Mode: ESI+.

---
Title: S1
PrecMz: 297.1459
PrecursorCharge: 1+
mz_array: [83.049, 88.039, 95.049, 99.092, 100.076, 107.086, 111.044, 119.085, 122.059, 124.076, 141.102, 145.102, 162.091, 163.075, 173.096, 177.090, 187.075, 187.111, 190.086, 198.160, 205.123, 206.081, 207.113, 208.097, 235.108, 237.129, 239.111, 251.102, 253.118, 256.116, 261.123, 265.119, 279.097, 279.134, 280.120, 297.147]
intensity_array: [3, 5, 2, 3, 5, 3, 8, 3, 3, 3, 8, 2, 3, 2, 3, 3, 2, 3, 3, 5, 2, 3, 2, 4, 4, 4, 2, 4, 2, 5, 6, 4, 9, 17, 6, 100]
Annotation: Losses from the precursor: NH3 to 280.120, CH4O to 265.119. Fragments with one fitting formula: 145.102 C11H13+, 124.076 C7H10NO+, 119.085 C9H11+, 111.044 C6H7O2+, 107.086 C8H11+, 100.076 C5H10NO+, 99.092 C5H11N2+, 95.049 C6H7O+, 88.039 C3H6NO2+, 83.049 C5H7O+. No confident formula. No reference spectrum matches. Retention 114 s.

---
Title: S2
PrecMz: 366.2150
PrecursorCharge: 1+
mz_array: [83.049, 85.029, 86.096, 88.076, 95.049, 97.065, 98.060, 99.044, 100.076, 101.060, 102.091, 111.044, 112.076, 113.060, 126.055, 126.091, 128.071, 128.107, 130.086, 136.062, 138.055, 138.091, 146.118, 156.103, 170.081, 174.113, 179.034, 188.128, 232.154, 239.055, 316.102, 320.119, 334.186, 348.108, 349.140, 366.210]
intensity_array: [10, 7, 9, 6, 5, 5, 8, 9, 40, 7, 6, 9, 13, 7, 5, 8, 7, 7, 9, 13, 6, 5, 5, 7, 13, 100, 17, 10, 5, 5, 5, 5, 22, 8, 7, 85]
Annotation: Fragments with one fitting formula: 156.103 C8H14NO2+, 138.091 C8H12NO+, 138.055 C7H8NO2+, 128.107 C7H14NO+, 128.071 C6H10NO2+, 126.055 C6H8NO2+, 113.060 C6H9O2+, 111.044 C6H7O2+, 102.091 C5H12NO+, 101.060 C5H9O2+, 100.076 C5H10NO+, 99.044 C5H7O2+, 98.060 C5H8NO+, 88.076 C4H10NO+, 86.096 C5H12N+, 85.029 C4H5O2+, 83.049 C5H7O+. No confident formula. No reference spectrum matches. Retention 124 s.

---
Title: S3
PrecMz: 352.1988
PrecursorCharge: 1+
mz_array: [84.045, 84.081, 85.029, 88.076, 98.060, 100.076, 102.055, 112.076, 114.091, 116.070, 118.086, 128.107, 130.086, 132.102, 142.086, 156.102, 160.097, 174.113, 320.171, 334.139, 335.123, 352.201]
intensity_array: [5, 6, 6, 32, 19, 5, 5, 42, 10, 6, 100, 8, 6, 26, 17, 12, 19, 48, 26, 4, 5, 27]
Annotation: Fragments with one fitting formula: 160.097 C7H14NO3+, 156.102 C8H14NO2+, 142.086 C7H12NO2+, 132.102 C6H14NO2+, 130.086 C6H12NO2+, 128.107 C7H14NO+, 118.086 C5H12NO2+, 116.070 C5H10NO2+, 112.076 C6H10NO+, 102.055 C4H8NO2+, 98.060 C5H8NO+, 88.076 C4H10NO+, 85.029 C4H5O2+, 84.081 C5H10N+. No confident formula. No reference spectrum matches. Retention 119 s.

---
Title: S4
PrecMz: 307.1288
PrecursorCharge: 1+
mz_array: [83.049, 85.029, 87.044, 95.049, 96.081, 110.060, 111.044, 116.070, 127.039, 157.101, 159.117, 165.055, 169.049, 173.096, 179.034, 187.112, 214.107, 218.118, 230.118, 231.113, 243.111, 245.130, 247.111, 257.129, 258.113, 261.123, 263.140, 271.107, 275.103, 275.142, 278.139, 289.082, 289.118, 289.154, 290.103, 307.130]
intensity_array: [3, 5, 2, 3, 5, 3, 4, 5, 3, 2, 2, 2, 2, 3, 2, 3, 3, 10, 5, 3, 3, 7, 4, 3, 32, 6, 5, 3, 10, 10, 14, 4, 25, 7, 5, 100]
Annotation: Ion formula C15H19N2O5+; adduct and structure open. (p = 0.99). Retention 129 s.
Fragment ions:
m/z 307.130 C15H19N2O5+ (precursor)
m/z 290.103 C15H16NO5+
m/z 289.118 C15H17N2O4+
m/z 275.103 C14H15N2O4+
m/z 271.107 C15H15N2O3+
m/z 263.140 C14H19N2O3+
m/z 261.123 C14H17N2O3+
m/z 231.113 C13H15N2O2+
m/z 230.118 C14H16NO2+
m/z 218.118 C13H16NO2+
m/z 214.107 C10H16NO4+
m/z 187.112 C13H15O+
m/z 179.034 C9H7O4+
m/z 173.096 C12H13O+
m/z 169.049 C8H9O4+
m/z 165.055 C9H9O3+
m/z 159.117 C12H15+
m/z 157.101 C12H13+
m/z 127.039 C6H7O3+
m/z 116.070 C5H10NO2+
m/z 111.044 C6H7O2+
m/z 110.060 C6H8NO+
m/z 96.081 C6H10N+
m/z 95.049 C6H7O+
m/z 87.044 C4H7O2+
m/z 85.029 C4H5O2+
m/z 83.049 C5H7O+

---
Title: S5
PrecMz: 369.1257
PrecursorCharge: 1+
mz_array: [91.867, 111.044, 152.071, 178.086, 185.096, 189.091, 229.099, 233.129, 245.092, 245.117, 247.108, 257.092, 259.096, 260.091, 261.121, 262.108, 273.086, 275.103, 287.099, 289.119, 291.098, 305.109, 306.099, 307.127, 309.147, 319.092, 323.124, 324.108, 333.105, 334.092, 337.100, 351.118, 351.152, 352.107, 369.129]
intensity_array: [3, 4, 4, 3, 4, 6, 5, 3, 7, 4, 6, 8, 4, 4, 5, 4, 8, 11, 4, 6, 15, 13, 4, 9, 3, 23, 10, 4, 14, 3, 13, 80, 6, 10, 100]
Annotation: Losses from the precursor: CH4O to 337.100, 2 H2O to 333.105, CH2O2 + H2O to 305.109. Fragments with one fitting formula: 152.071 C8H10NO2+. Ranked ion formulas (unconfirmed): C14H22N2NaO8+ 0.49. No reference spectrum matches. Retention 114 s.

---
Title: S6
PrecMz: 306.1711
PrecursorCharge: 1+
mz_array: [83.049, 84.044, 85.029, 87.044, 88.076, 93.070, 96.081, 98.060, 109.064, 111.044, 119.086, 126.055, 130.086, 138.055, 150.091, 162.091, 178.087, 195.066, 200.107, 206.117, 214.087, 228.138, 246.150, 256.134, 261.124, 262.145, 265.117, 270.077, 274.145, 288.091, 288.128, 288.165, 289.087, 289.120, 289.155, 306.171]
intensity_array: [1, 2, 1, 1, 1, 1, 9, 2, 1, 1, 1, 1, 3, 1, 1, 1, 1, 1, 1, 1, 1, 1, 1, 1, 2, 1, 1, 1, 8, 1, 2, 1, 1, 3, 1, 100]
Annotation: C17H24NO4+; most likely C17H23NO4 as [M+H]+. No structure assigned. (p = 0.82). Retention 126 s.
Chance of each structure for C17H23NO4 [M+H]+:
COC1CC=C2CCN3CCCC4(O)COC(=O)C=C4C23C1 11%
something else 89%
Fragment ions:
m/z 306.171 C17H24NO4+ (precursor)
m/z 274.145 C16H20NO3+
m/z 262.145 C15H20NO3+
m/z 256.134 C16H18NO2+
m/z 246.150 C15H20NO2+
m/z 228.138 C15H18NO+
m/z 206.117 C12H16NO2+
m/z 200.107 C13H14NO+
m/z 195.066 C10H11O4+
m/z 178.087 C10H12NO2+
m/z 162.091 C10H12NO+
m/z 150.091 C9H12NO+
m/z 138.055 C7H8NO2+
m/z 130.086 C6H12NO2+
m/z 126.055 C6H8NO2+
m/z 119.086 C9H11+
m/z 111.044 C6H7O2+
m/z 109.064 C7H9O+
m/z 98.060 C5H8NO+
m/z 96.081 C6H10N+
m/z 93.070 C7H9+
m/z 88.076 C4H10NO+
m/z 87.044 C4H7O2+
m/z 85.029 C4H5O2+
m/z 84.044 C4H6NO+
m/z 83.049 C5H7O+

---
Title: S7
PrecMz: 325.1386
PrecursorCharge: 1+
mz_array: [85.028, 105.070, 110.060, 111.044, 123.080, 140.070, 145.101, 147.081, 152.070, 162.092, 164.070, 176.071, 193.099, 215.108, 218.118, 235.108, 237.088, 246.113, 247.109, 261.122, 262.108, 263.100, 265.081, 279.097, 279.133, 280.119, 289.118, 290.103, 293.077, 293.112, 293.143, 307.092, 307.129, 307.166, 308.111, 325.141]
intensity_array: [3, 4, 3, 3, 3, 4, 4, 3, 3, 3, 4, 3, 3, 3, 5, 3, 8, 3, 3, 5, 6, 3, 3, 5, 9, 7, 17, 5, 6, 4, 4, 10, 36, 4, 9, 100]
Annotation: C15H21N2O6+; most likely C15H20N2O6 as [M+H]+. No structure assigned. (p = 0.85). Retention 117 s.
Fragment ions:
m/z 325.141 C15H21N2O6+ (precursor)
m/z 308.111 C15H18NO6+
m/z 307.129 C15H19N2O5+
m/z 290.103 C15H16NO5+
m/z 289.118 C15H17N2O4+
m/z 280.119 C14H18NO5+
m/z 279.133 C14H19N2O4+
m/z 279.097 C13H15N2O5+
m/z 265.081 C12H13N2O5+
m/z 262.108 C14H16NO4+
m/z 261.122 C14H17N2O3+
m/z 247.109 C13H15N2O3+
m/z 246.113 C14H16NO3+
m/z 237.088 C11H13N2O4+
m/z 235.108 C12H15N2O3+
m/z 218.118 C13H16NO2+
m/z 215.108 C14H15O2+
m/z 176.071 C10H10NO2+
m/z 164.070 C9H10NO2+
m/z 162.092 C10H12NO+
m/z 152.070 C8H10NO2+
m/z 147.081 C10H11O+
m/z 145.101 C11H13+
m/z 140.070 C7H10NO2+
m/z 123.080 C8H11O+
m/z 111.044 C6H7O2+
m/z 110.060 C6H8NO+
m/z 105.070 C8H9+
m/z 85.028 C4H5O2+

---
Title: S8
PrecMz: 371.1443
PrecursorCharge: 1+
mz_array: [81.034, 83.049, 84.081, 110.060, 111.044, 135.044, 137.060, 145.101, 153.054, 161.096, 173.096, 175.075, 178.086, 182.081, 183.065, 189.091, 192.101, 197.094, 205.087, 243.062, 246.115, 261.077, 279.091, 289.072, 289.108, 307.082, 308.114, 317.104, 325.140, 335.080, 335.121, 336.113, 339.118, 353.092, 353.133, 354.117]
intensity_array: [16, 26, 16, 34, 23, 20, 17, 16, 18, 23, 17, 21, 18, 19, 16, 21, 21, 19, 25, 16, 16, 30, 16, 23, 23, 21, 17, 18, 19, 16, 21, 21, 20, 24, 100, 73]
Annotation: Losses from the precursor: NH3 to 354.117, H2O to 353.133, CH4O to 339.118. Ranked ion formulas (unconfirmed): C16H23N2O8+ 0.90. Top candidate: [M+H]+ of C16H22N2O8. If C16H23N2O8+: main product ions: 354.117 C16H20NO8+, 353.133 C16H21N2O7+, 339.118 C15H19N2O7+, 325.140 C15H21N2O6+, 308.114 C15H18NO6+, 307.082 C15H15O7+, 289.072 C15H13O6+, 261.077 C14H13O5+, 243.062 C9H11N2O6+, 205.087 C12H13O3+, 192.101 C11H14NO2+, 189.091 C12H13O2+, 183.065 C9H11O4+, 182.081 C9H12NO3+, 178.086 C10H12NO2+, 175.075 C11H11O2+, 173.096 C12H13O+, 161.096 C11H13O+, 153.054 C8H9O3+, 145.101 C11H13+, 137.060 C8H9O2+, 135.044 C8H7O2+, 111.044 C6H7O2+, 110.060 C6H8NO+, 84.081 C5H10N+, 83.049 C5H7O+, 81.034 C5H5O+. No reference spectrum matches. Retention 122 s.

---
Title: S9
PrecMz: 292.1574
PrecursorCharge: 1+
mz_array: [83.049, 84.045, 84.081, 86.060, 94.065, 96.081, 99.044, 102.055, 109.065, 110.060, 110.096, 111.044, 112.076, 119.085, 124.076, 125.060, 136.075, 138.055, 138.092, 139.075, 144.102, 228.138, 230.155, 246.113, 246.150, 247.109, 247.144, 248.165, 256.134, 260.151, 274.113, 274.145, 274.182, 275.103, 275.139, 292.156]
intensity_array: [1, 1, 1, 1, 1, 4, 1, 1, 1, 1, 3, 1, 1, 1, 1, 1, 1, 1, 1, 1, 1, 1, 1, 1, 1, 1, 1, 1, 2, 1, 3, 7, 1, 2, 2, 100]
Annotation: Fragments with one fitting formula: 119.085 C9H11+, 112.076 C6H10NO+, 110.096 C7H12N+, 102.055 C4H8NO2+, 96.081 C6H10N+, 94.065 C6H8N+, 86.060 C4H8NO+, 84.081 C5H10N+, 84.045 C4H6NO+, 83.049 C5H7O+. Commonly read as 84.045 (glutamate or glutamine fragment), though other structures fit. No confident formula. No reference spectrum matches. Retention 122 s.

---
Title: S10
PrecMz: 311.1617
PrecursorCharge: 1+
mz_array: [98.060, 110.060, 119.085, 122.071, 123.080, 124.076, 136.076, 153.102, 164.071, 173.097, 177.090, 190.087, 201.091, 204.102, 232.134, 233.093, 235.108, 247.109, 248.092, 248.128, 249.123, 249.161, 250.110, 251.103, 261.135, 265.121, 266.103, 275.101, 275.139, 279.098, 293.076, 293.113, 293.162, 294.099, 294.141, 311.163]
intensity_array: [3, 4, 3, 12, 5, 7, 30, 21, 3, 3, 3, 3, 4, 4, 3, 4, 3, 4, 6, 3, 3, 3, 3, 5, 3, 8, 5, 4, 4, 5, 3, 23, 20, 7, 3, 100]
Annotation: Reads as metal adduct ion. (p = 0.55). Retention 114 s.

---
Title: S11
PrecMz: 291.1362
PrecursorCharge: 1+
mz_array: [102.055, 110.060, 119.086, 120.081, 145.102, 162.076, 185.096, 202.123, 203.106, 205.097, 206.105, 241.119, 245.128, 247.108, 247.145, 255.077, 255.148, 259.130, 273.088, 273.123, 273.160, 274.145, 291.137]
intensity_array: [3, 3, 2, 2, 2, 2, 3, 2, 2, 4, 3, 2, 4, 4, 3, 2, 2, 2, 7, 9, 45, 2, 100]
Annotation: Fragments with one fitting formula: 119.086 C9H11+, 110.060 C6H8NO+, 102.055 C4H8NO2+. No confident formula. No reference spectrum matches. Retention 116 s.

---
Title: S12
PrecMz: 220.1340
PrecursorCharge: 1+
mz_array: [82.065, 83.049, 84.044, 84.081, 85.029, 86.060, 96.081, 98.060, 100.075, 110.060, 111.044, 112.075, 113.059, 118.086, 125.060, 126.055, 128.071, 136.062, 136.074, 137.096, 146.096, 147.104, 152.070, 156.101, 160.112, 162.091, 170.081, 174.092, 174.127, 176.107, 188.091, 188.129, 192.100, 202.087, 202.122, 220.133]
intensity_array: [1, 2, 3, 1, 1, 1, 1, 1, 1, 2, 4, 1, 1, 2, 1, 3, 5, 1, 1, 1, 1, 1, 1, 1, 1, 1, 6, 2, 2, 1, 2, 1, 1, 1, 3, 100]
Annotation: Ion formula C13H18NO2+; adduct and structure open. (p = 0.91). Retention 114 s.
Fragment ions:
m/z 220.133 C13H18NO2+ (precursor)
m/z 202.122 C13H16NO+
m/z 176.107 C11H14NO+
m/z 174.127 C12H16N+
m/z 174.092 C11H12NO+
m/z 162.091 C10H12NO+
m/z 160.112 C11H14N+
m/z 156.101 C8H14NO2+
m/z 152.070 C8H10NO2+
m/z 147.104 C10H13N+•
m/z 146.096 C10H12N+
m/z 137.096 C9H13O+
m/z 128.071 C6H10NO2+
m/z 126.055 C6H8NO2+
m/z 125.060 C7H9O2+
m/z 118.086 C5H12NO2+
m/z 113.059 C6H9O2+
m/z 112.075 C6H10NO+
m/z 111.044 C6H7O2+
m/z 110.060 C6H8NO+
m/z 100.075 C5H10NO+
m/z 98.060 C5H8NO+
m/z 96.081 C6H10N+
m/z 86.060 C4H8NO+
m/z 85.029 C4H5O2+
m/z 84.081 C5H10N+
m/z 84.044 C4H6NO+
m/z 83.049 C5H7O+
m/z 82.065 C5H8N+

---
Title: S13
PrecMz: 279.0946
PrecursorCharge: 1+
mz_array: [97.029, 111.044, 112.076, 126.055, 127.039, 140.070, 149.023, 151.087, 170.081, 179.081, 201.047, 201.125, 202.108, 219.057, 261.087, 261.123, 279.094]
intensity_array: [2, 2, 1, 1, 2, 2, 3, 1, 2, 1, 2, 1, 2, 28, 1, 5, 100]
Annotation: Tentative composition C18H16OP+. Retention 113 s.

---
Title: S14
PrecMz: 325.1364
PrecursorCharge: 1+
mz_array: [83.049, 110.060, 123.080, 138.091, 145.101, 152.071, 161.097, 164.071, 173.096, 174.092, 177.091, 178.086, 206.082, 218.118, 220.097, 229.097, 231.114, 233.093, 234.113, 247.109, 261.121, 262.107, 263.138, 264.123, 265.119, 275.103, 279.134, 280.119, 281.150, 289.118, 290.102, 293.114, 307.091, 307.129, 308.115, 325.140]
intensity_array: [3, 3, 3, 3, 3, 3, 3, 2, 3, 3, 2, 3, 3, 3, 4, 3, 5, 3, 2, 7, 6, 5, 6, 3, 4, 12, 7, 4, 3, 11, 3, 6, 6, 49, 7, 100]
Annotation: Losses from the precursor: CH2O2 + H2O to 261.121. Fragments with one fitting formula: 152.071 C8H10NO2+, 145.101 C11H13+, 110.060 C6H8NO+, 83.049 C5H7O+. No confident formula. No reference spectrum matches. Retention 125 s.

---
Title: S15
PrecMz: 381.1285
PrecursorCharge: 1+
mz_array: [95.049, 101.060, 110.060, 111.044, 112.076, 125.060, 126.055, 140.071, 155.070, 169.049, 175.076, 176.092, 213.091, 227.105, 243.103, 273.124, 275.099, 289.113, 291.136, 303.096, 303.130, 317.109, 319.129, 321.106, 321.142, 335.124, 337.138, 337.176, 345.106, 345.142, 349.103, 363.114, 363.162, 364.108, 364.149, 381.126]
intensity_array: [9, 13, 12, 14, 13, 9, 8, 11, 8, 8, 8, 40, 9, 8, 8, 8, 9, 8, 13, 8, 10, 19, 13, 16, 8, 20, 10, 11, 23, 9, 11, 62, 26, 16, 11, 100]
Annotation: Losses from the precursor: CH4O to 349.103, CO2 to 337.138, CH2O2 to 335.124, C2H4O2 to 321.106. Fragments with one fitting formula: 140.071 C7H10NO2+, 126.055 C6H8NO2+, 125.060 C7H9O2+, 112.076 C6H10NO+, 111.044 C6H7O2+, 110.060 C6H8NO+, 101.060 C5H9O2+, 95.049 C6H7O+. No confident formula. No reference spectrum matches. Retention 123 s.

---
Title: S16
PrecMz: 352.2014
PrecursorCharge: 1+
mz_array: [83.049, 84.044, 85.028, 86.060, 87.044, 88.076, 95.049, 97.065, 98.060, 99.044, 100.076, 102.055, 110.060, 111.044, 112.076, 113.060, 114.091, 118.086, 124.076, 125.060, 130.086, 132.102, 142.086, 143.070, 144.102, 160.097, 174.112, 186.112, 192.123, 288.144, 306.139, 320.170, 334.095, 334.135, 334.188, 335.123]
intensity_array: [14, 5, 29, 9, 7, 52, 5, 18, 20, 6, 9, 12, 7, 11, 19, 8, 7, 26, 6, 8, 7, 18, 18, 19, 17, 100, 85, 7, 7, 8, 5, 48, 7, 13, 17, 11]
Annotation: Fragments with one fitting formula: 160.097 C7H14NO3+, 144.102 C7H14NO2+, 143.070 C7H11O3+, 142.086 C7H12NO2+, 130.086 C6H12NO2+, 125.060 C7H9O2+, 124.076 C7H10NO+, 118.086 C5H12NO2+, 112.076 C6H10NO+, 110.060 C6H8NO+, 102.055 C4H8NO2+, 100.076 C5H10NO+, 98.060 C5H8NO+, 97.065 C6H9O+, 88.076 C4H10NO+, 87.044 C4H7O2+, 86.060 C4H8NO+, 85.028 C4H5O2+, 84.044 C4H6NO+, 83.049 C5H7O+. No confident formula. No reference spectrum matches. Retention 127 s.

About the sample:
Source given for the study: environmental samples
Instrument: Q Exactive
Study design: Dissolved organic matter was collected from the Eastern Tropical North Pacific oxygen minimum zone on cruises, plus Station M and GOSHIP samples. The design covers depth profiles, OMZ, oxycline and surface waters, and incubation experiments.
Material: dissolved organic matter from seawater (PPL extract)
Extract: solid phase extraction (PPL), methanol
Method: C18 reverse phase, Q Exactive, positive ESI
Title: Lab ETNP 2017 and 2018
Keywords: DOM, marine metabolomes
